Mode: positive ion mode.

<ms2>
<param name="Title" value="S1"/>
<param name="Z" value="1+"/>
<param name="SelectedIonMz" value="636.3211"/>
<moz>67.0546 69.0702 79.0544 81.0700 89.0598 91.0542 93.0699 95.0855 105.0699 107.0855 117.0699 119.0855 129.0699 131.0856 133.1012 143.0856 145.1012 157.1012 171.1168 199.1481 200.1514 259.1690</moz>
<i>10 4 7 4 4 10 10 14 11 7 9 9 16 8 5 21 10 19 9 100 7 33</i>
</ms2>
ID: Low-mass fragments fit 171.1168 C13H15+, 157.1012 C12H13+, 145.1012 C11H13+, 143.0856 C11H11+, 131.0856 C10H11+, 129.0699 C10H9+, 119.0855 C9H11+, 117.0699 C9H9+, 107.0855 C8H11+, 105.0699 C8H9+, 95.0855 C7H11+, 93.0699 C7H9+, 91.0542 C7H7+, 79.0544 C6H7+, 67.0546 C5H7+. Ranked ion formulas (unconfirmed): C29H50NO14+, score 0.38. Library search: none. RT = 5.6 min

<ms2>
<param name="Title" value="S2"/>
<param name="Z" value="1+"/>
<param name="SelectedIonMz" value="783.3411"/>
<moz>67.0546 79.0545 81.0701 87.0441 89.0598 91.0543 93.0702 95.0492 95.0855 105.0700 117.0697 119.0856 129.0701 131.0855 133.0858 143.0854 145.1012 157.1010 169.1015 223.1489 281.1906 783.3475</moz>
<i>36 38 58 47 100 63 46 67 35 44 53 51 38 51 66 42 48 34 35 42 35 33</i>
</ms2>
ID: Low-mass fragments fit 169.1015 C13H13+, 157.1010 C12H13+, 145.1012 C11H13+, 143.0854 C11H11+, 131.0855 C10H11+, 129.0701 C10H9+, 119.0856 C9H11+, 117.0697 C9H9+, 105.0700 C8H9+, 95.0855 C7H11+, 95.0492 C6H7O+, 93.0702 C7H9+, 91.0543 C7H7+, 89.0598 C4H9O2+, 87.0441 C4H7O2+, 81.0701 C6H9+, 79.0545 C6H7+, 67.0546 C5H7+. Possible markers: 91.0543 (benzyl or tropylium), 89.0598 (polyethylene glycol unit). No confident formula. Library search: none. RT = 5.6 min

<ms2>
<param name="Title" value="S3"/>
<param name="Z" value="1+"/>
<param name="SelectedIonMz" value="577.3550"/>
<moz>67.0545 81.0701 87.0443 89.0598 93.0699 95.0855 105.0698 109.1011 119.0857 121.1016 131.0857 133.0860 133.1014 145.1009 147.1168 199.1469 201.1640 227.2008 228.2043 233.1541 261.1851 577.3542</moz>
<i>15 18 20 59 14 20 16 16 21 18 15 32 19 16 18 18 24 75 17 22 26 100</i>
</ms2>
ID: Low-mass fragments fit 147.1168 C11H15+, 145.1009 C11H13+, 131.0857 C10H11+, 121.1016 C9H13+, 119.0857 C9H11+, 109.1011 C8H13+, 105.0698 C8H9+, 95.0855 C7H11+, 93.0699 C7H9+, 89.0598 C4H9O2+, 87.0443 C4H7O2+, 81.0701 C6H9+, 67.0545 C5H7+. Possible markers: 89.0598 (polyethylene glycol unit). No confident formula. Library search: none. RT = 5.6 min

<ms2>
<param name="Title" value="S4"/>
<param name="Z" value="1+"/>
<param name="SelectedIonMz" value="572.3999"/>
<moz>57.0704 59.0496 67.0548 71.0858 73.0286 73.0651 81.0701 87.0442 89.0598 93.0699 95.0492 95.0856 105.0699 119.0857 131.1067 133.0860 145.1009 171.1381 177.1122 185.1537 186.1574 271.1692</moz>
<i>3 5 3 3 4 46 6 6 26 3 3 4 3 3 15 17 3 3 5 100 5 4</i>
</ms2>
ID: Tentatively CCCCCCCCC(=O)OCCOCCOCCOCCOCCOCCOCCOCCOCCO (C27H54O11, [M+NH4]+). Class: Fatty Acyls. Estimated probability 0.63. RT = 5.6 min.
Assigned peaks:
- 59.0496: C3H7O+
- 73.0651: C4H9O+
- 81.0701: C6H9+
- 87.0442: C4H7O2+
- 89.0598: C4H9O2+
- 95.0856: C7H11+
- 131.1067: C7H15O2+
- 177.1122: C8H17O4+
- 185.1537: C11H21O2+
Possible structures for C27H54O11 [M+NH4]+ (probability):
- CCCCCCCCC(=O)OCCOCCOCCOCCOCCOCCOCCOCCOCCO, p=0.63
- other, p=0.37

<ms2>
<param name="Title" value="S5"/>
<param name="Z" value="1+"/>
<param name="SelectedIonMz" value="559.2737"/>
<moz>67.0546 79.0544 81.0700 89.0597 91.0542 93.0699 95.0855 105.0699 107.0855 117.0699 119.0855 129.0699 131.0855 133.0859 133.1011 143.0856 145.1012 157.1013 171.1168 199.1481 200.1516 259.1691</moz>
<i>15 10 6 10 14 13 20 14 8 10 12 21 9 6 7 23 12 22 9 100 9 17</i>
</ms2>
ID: Ion formula probably C27H43O12+. Estimated probability 0.70. RT = 5.6 min.
Assigned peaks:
- 67.0546: C5H7+
- 79.0544: C6H7+
- 81.0700: C6H9+
- 89.0597: C4H9O2+
- 91.0542: C7H7+
- 93.0699: C7H9+
- 95.0855: C7H11+
- 105.0699: C8H9+
- 107.0855: C8H11+
- 117.0699: C9H9+
- 119.0855: C9H11+
- 129.0699: C10H9+
- 131.0855: C10H11+
- 143.0856: C11H11+
- 145.1012: C11H13+
- 157.1013: C12H13+
- 171.1168: C13H15+
- 199.1481: C15H19+
- 259.1691: C17H23O2+

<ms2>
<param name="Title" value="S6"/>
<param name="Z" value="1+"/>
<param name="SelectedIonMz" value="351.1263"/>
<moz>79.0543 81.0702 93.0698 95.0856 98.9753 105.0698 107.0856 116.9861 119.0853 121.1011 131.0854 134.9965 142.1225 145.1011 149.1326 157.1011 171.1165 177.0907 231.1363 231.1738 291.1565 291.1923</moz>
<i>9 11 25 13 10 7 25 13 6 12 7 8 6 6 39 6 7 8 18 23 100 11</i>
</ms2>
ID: Low-mass fragments fit 171.1165 C13H15+, 157.1011 C12H13+, 149.1326 C11H17+, 145.1011 C11H13+, 142.1225 C8H16NO+, 131.0854 C10H11+, 121.1011 C9H13+, 119.0853 C9H11+, 107.0856 C8H11+, 105.0698 C8H9+, 95.0856 C7H11+, 93.0698 C7H9+, 81.0702 C6H9+, 79.0543 C6H7+. No confident formula. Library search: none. RT = 5.6 min

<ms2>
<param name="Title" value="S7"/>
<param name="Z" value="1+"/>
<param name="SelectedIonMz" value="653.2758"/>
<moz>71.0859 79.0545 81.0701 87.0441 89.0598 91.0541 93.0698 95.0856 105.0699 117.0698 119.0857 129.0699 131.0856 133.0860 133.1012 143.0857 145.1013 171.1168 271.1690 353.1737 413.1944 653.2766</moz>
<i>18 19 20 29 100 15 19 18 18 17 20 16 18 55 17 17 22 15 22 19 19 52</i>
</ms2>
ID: Ranked ion formulas (unconfirmed): C27H45N2O16+, score 0.63; C39H41O9+, score 0.09. If C27H45N2O16+: fragment formulas: 413.1944 C24H29O6+, 353.1737 C22H25O4+, 271.1690 C18H23O2+, 171.1168 C13H15+, 145.1013 C11H13+, 143.0857 C11H11+, 131.0856 C10H11+, 129.0699 C10H9+, 119.0857 C9H11+, 117.0698 C9H9+, 105.0699 C8H9+, 95.0856 C7H11+, 93.0698 C7H9+, 91.0541 C7H7+, 89.0598 C4H9O2+, 87.0441 C4H7O2+, 81.0701 C6H9+, 79.0545 C6H7+, 71.0859 C5H11+. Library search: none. RT = 5.6 min

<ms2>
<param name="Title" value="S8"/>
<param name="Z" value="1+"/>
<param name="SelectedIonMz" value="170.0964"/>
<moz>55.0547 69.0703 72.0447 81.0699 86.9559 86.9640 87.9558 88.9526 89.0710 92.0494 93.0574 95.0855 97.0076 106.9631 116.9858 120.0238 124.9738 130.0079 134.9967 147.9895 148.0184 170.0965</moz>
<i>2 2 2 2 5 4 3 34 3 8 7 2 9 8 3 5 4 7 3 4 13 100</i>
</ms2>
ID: Ion formula probably C12H12N+. RT = 5.6 min

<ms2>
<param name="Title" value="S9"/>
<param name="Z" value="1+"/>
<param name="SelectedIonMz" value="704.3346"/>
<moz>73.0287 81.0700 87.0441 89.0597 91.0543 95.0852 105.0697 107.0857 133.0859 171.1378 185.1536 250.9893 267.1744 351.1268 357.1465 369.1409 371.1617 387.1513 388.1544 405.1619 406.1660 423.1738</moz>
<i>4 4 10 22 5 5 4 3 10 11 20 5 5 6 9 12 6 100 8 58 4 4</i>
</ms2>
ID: Low-mass fragments fit 171.1378 C10H19O2+, 89.0597 C4H9O2+, 87.0441 C4H7O2+. Possible markers: 89.0597 (polyethylene glycol unit). No confident formula. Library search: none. RT = 5.7 min

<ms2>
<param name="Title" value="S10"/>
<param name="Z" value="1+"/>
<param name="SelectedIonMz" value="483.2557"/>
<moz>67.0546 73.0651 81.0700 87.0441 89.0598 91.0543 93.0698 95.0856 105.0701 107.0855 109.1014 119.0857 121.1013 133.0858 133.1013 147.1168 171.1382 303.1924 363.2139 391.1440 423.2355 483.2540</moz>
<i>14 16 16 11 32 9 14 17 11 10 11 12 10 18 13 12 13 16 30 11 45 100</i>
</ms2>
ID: Neutral losses: C2H4O2 to 423.2355, C6H12O6 to 303.1924. Low-mass fragments fit 171.1382 C10H19O2+, 147.1168 C11H15+, 121.1013 C9H13+, 119.0857 C9H11+, 109.1014 C8H13+, 107.0855 C8H11+, 105.0701 C8H9+, 95.0856 C7H11+, 93.0698 C7H9+, 91.0543 C7H7+, 89.0598 C4H9O2+, 87.0441 C4H7O2+, 81.0700 C6H9+, 73.0651 C4H9O+, 67.0546 C5H7+. Possible markers: 91.0543 (benzyl or tropylium), 89.0598 (polyethylene glycol unit). Ranked ion formulas (unconfirmed): C23H40NaO9+, score 0.22. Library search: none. RT = 5.7 min

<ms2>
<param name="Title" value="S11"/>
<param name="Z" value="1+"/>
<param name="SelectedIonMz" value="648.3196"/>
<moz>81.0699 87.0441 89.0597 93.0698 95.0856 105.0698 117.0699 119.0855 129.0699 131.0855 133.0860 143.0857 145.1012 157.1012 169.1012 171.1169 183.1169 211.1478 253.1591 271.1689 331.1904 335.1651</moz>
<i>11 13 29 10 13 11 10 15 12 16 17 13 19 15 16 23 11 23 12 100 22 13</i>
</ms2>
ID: Ion formula probably C30H50NO14+. Estimated probability 0.59. RT = 5.7 min.
Assigned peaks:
- 81.0699: C6H9+
- 87.0441: C4H7O2+
- 89.0597: C4H9O2+
- 93.0698: C7H9+
- 95.0856: C7H11+
- 105.0698: C8H9+
- 117.0699: C9H9+
- 119.0855: C9H11+
- 129.0699: C10H9+
- 131.0855: C10H11+
- 143.0857: C11H11+
- 145.1012: C11H13+
- 157.1012: C12H13+
- 169.1012: C13H13+
- 171.1169: C13H15+
- 183.1169: C14H15+
- 211.1478: C16H19+
- 253.1591: C18H21O+
- 271.1689: C18H23O2+
- 331.1904: C20H27O4+
- 335.1651: C22H23O3+

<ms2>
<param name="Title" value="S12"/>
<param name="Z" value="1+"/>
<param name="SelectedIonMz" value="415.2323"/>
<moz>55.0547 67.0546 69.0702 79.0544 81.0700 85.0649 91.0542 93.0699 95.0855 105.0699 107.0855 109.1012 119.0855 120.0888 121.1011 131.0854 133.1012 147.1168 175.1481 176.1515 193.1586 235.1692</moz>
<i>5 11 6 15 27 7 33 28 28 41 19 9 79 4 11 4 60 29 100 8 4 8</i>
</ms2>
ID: Likely formula C21H34O8 ([M+H]+, ion C21H35O8+). Estimated probability 0.87. RT = 5.7 min.
Assigned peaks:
- 55.0547: C4H7+
- 67.0546: C5H7+
- 69.0702: C5H9+
- 79.0544: C6H7+
- 81.0700: C6H9+
- 85.0649: C5H9O+
- 91.0542: C7H7+
- 93.0699: C7H9+
- 95.0855: C7H11+
- 105.0699: C8H9+
- 107.0855: C8H11+
- 109.1012: C8H13+
- 119.0855: C9H11+
- 121.1011: C9H13+
- 147.1168: C11H15+
- 175.1481: C13H19+
- 235.1692: C15H23O2+
Possible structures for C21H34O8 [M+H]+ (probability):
- CC(=O)OC(C)C=CC1=C(C)CC(OC2OC(CO)C(O)C(O)C2O)CC1(C)C (in silico), p=0.11
- other, p=0.89

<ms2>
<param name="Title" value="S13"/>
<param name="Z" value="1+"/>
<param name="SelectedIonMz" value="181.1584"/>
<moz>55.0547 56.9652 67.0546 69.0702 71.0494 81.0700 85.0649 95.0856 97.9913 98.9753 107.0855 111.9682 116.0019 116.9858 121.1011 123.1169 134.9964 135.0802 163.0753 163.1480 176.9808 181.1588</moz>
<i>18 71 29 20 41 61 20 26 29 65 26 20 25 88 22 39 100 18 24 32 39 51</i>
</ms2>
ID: The ion is C12H21O+. RT = 5.7 min

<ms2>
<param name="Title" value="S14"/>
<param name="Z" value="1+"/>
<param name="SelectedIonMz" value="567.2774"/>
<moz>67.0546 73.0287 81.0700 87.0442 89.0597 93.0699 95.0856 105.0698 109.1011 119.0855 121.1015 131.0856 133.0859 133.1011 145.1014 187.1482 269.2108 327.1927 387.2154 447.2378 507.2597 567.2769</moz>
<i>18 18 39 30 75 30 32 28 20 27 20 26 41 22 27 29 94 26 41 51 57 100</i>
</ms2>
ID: Likely formula C27H44O11 ([M+Na]+, ion C27H44NaO11+). Another ion of the same compound would help confirm this. Estimated probability 0.88. RT = 5.7 min.
Assigned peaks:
- 67.0546: C5H7+
- 73.0287: C3H5O2+
- 81.0700: C6H9+
- 87.0442: C4H7O2+
- 89.0597: C4H9O2+
- 93.0699: C7H9+
- 95.0856: C7H11+
- 105.0698: C8H9+
- 109.1011: C8H13+
- 119.0855: C9H11+
- 121.1015: C9H13+
- 131.0856: C10H11+
- 145.1014: C11H13+
- 187.1482: C14H19+
- 269.2108: C16H29O3+
- 327.1927: C19H28NaO3+
- 387.2154: C21H32NaO5+
- 447.2378: C25H35O7+
- 507.2597: C27H39O9+ (H5NaO2 lost)
- 567.2769: precursor

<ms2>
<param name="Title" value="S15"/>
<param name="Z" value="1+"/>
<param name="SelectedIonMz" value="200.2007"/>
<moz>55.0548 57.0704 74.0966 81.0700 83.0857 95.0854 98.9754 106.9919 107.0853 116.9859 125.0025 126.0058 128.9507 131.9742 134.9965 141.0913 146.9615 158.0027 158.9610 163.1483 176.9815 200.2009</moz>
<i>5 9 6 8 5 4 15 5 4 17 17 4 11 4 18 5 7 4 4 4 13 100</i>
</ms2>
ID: Likely formula C12H25NO ([M+H]+, ion C12H26NO+). RT = 5.7 min

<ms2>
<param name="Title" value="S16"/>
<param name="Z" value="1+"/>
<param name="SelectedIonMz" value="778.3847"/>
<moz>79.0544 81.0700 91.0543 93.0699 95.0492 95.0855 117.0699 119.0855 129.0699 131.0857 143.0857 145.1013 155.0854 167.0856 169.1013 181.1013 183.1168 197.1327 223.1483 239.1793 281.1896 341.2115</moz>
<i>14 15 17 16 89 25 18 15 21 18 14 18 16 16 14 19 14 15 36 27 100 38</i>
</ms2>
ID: Ion formula probably C36H60NO17+. Estimated probability 0.56. RT = 5.7 min.
Assigned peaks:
- 79.0544: C6H7+
- 81.0700: C6H9+
- 91.0543: C7H7+
- 93.0699: C7H9+
- 95.0492: C6H7O+
- 95.0855: C7H11+
- 117.0699: C9H9+
- 119.0855: C9H11+
- 129.0699: C10H9+
- 131.0857: C10H11+
- 143.0857: C11H11+
- 145.1013: C11H13+
- 155.0854: C12H11+
- 167.0856: C13H11+
- 169.1013: C13H13+
- 181.1013: C14H13+
- 183.1168: C14H15+
- 197.1327: C15H17+
- 223.1483: C17H19+
- 239.1793: C18H23+
- 281.1896: C20H25O+
- 341.2115: C22H29O3+

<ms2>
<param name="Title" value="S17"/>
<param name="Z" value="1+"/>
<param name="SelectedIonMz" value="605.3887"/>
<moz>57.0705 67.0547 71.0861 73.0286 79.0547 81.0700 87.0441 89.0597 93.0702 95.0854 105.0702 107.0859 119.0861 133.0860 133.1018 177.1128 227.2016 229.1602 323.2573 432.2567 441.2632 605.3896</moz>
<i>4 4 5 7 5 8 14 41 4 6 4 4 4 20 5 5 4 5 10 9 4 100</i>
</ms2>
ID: Low-mass fragments fit 119.0861 C9H11+, 107.0859 C8H11+, 105.0702 C8H9+, 95.0854 C7H11+, 93.0702 C7H9+, 89.0597 C4H9O2+, 87.0441 C4H7O2+, 81.0700 C6H9+, 79.0547 C6H7+, 73.0286 C3H5O2+, 71.0861 C5H11+, 67.0547 C5H7+, 57.0705 C4H9+. Possible markers: 89.0597 (polyethylene glycol unit). No confident formula. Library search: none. RT = 5.7 min

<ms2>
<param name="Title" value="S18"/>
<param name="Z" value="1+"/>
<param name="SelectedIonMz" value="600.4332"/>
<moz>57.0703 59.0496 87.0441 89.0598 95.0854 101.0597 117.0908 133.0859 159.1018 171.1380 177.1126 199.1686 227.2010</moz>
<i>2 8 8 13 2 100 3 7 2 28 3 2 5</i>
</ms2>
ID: Ion formula probably C29H62NO11+. Estimated probability 0.68. RT = 5.7 min.
Assigned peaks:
- 59.0496: C3H7O+
- 87.0441: C4H7O2+
- 89.0598: C4H9O2+
- 101.0597: C5H9O2+
- 171.1380: C10H19O2+
- 227.2010: C14H27O2+
Possible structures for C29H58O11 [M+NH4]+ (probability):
- CC(=O)OCC(C)OCC(C)OCC(C)OCC(C)OCC(C)OCC(C)OCC(C)OCC(C)OCC(C)O (in silico), p=0.09
- CCC(=O)OCCOCC(C)OCC(C)OCC(C)OCC(C)OCC(C)OCC(C)OCC(C)OCC(C)O (in silico), p=0.04
- other, p=0.87

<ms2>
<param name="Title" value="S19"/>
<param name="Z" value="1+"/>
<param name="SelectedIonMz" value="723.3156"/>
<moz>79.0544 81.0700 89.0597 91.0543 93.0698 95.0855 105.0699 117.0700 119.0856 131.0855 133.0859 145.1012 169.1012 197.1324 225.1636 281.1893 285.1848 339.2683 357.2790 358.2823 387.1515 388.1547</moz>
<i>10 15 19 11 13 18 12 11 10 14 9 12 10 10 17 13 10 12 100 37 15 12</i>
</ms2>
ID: Low-mass fragments fit 169.1012 C13H13+, 145.1012 C11H13+, 131.0855 C10H11+, 119.0856 C9H11+, 117.0700 C9H9+, 105.0699 C8H9+, 95.0855 C7H11+, 93.0698 C7H9+, 91.0543 C7H7+, 89.0597 C4H9O2+, 81.0700 C6H9+, 79.0544 C6H7+. Possible markers: 89.0597 (polyethylene glycol unit). Ranked ion formulas (unconfirmed): C35H51N2O12S+, score 0.25. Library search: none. RT = 5.7 min

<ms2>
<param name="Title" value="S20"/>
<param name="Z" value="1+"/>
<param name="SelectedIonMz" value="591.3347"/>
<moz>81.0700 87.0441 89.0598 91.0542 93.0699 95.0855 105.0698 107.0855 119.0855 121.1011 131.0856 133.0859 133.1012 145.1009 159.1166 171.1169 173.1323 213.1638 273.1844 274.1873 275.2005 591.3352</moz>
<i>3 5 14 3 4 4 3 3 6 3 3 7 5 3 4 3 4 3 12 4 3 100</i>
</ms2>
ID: Likely formula C27H52O12 ([M+Na]+, ion C27H52NaO12+). Another ion of the same compound would help confirm this. Estimated probability 0.79. RT = 5.7 min.
Assigned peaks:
- 81.0700: C6H9+
- 87.0441: C4H7O2+
- 89.0598: C4H9O2+
- 91.0542: C7H7+
- 93.0699: C7H9+
- 95.0855: C7H11+
- 105.0698: C8H9+
- 107.0855: C8H11+
- 119.0855: C9H11+
- 121.1011: C9H13+
- 131.0856: C10H11+
- 145.1009: C11H13+
- 159.1166: C12H15+
- 171.1169: C13H15+
- 173.1323: C13H17+
- 213.1638: C16H21+
- 273.1844: C18H25O2+
- 275.2005: C18H27O2+
- 591.3352: precursor

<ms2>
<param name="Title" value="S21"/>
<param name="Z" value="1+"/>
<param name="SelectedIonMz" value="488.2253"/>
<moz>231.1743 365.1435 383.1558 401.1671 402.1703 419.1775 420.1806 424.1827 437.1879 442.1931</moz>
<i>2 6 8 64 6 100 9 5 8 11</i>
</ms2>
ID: Ranked ion formulas (unconfirmed): C19H39NO11P+, score 0.15. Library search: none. RT = 5.7 min

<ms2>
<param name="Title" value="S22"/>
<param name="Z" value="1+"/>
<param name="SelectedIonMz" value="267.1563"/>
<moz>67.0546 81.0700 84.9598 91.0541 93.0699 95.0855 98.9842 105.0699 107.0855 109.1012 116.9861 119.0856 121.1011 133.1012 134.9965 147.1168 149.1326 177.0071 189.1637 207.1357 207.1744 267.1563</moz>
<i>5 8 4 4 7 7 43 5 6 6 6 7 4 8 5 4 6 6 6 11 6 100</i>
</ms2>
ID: Ion formula probably C13H24NaO4+. Estimated probability 0.59. RT = 5.7 min.
Assigned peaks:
- 67.0546: C5H7+
- 81.0700: C6H9+
- 91.0541: C7H7+
- 93.0699: C7H9+
- 95.0855: C7H11+
- 105.0699: C8H9+
- 107.0855: C8H11+
- 109.1012: C8H13+
- 119.0856: C9H11+
- 121.1011: C9H13+
- 147.1168: C11H15+
- 149.1326: C11H17+
- 207.1357: C11H20NaO2+ (C2H4O2 lost)
- 267.1563: precursor

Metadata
Organism: Homo sapiens
Instrument: Q Exactive
Study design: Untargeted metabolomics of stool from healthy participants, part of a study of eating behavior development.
Clinical group: healthy
Method: C18 RP-UHPLC, Q Exactive, positive mode
Extract: ethanol-water (9:1)
Material: stool
Data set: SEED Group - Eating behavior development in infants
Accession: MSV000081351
